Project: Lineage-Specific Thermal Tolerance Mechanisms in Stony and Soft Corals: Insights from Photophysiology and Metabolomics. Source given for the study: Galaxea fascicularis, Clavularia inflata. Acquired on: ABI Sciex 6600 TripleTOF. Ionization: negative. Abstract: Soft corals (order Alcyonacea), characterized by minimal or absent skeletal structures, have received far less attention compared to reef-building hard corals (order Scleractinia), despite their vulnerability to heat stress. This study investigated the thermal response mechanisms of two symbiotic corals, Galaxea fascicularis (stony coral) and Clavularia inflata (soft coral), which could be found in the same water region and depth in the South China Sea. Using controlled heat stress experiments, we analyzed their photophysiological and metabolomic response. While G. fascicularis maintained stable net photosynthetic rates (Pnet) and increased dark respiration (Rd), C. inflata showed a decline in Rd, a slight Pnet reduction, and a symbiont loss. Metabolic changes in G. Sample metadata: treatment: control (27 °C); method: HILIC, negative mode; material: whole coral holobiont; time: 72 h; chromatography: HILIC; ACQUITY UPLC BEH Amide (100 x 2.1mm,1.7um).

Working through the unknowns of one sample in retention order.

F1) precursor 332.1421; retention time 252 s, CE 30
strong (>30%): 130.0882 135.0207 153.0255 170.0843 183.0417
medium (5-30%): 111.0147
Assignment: Ion formula probably C17H19FN3O3-. A better scan would help confirm this. Confidence 0.77.
Annotated peaks: 130.0882: C6H12NO2-

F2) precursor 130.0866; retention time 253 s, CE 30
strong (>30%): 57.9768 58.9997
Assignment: Ion formula probably C6H12NO2-. Confidence 0.83.

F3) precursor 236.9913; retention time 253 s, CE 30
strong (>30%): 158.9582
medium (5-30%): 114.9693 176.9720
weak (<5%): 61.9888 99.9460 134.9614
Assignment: Likely inorganic or metal-containing ion. Confidence 0.80.

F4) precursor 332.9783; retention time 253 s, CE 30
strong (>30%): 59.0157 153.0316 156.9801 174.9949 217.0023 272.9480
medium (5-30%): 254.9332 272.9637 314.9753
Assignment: Tentative formulas, best first: C10H6FN2O8S-, score 0.36. Losses from the precursor: C6H6 to 254.9332.

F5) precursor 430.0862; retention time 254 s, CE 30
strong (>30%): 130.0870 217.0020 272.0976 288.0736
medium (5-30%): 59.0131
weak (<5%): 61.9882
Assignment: Tentative formulas, best first: C19H16N3O9-, score 0.10; C17H21NO10P-, score 0.09. Low-mass fragments fit 59.0131 C2H3O2-.

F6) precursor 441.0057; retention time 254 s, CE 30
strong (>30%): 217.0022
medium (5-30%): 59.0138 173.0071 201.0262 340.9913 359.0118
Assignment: Tentative formulas, best first: C15H10ClN4O10-, score 0.09. Low-mass fragments fit 59.0138 C2H3O2-.

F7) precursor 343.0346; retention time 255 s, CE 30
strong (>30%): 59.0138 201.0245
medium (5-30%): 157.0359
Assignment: Low-mass fragments fit 59.0138 C2H3O2-.

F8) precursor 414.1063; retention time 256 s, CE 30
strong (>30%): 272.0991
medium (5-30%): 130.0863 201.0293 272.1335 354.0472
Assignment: Tentative formulas, best first: C14H24NO11S-, score 0.58. Top candidate: [M-H]- of C14H25NO11S. Under C14H24NO11S-: main product ions: 354.0472 C11H16NO10S-, 272.0991 C8H18NO9-, 130.0863 C6H12NO2-.

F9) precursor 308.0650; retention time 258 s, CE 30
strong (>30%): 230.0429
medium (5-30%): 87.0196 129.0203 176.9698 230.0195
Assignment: Losses from the precursor: C6H6 to 230.0195.

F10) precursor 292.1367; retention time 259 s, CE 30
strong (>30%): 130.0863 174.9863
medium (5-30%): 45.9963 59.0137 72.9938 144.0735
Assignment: C12H22NO7-; most likely C12H23NO7 as [M-H]-. No structure assigned. A better scan would help confirm this. Confidence 0.73.
Annotated peaks: 59.0137: C2H3O2-; 72.9938: C2HO3-; 130.0863: C6H12NO2-
Possible structures for C12H23NO7 [M-H]- (probability): CCC(C)C(N)C(=O)OCC1OC(O)C(O)C(O)C1O, p=0.11; CC(C)CC(N)C(=O)OC1C(O)C(O)OC(CO)C1O, p=0.03; CC(C)CC(N)C(=O)OCC1OC(O)C(O)C(O)C1O, p=0.03; not listed, p=0.83

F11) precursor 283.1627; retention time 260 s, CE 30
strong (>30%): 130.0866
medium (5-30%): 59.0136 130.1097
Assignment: C14H23N2O4-; most likely C14H24N2O4 as [M-H]-. No structure assigned. A better scan would help confirm this. Confidence 0.82.
Annotated peaks: 59.0136: C2H3O2-; 130.0866: C6H12NO2-

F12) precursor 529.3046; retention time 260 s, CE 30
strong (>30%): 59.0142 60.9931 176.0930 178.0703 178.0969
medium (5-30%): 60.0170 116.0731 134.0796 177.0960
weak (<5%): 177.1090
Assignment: Low-mass fragments fit 116.0731 C5H10NO2-, 59.0142 C2H3O2-.

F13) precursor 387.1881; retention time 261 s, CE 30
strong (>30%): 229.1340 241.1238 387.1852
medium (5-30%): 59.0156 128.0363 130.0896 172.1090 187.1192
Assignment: Tentative formulas, best first: C13H33N4O5P2-, score 0.08. Low-mass fragments fit 59.0156 C2H3O2-.

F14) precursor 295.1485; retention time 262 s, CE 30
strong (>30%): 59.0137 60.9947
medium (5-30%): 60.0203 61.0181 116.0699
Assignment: Tentative formulas, best first: C11H23N2O7-, score 0.28. Low-mass fragments fit 116.0699 C5H10NO2-, 59.0137 C2H3O2-.

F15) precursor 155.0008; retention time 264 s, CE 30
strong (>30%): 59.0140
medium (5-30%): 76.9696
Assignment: Composition C3H7O5S-; not identified further. This ion alone may not settle the call. Confidence 0.94. The spectrum may be mixed.
Annotated peaks: 59.0140: C2H3O2- (loss of CH4O3S); 76.9696: CHO2S- (loss of C2H6O3)

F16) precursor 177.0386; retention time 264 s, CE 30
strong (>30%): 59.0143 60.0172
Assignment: Ion formula probably C6H9O6-. Confidence 0.68. The spectrum may be mixed.
Annotated peaks: 59.0143: C2H3O2-

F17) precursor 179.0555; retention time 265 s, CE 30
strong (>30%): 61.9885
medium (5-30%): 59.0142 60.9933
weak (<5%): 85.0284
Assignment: Ion formula probably C6H11O6-. Some main peaks are unassigned, so the spectrum may be mixed.

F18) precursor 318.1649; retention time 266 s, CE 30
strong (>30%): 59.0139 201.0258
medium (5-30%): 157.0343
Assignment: Ion formula probably C13H24N3O6-. This ion alone may not settle the call. Confidence 0.74. The spectrum may be mixed.
Annotated peaks: 59.0139: C2H3O2-

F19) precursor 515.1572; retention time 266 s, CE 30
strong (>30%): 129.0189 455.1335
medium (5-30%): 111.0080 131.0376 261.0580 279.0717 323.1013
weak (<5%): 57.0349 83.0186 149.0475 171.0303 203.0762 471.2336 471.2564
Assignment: Tentative formulas, best first: C20H27N4O12-, score 0.10.
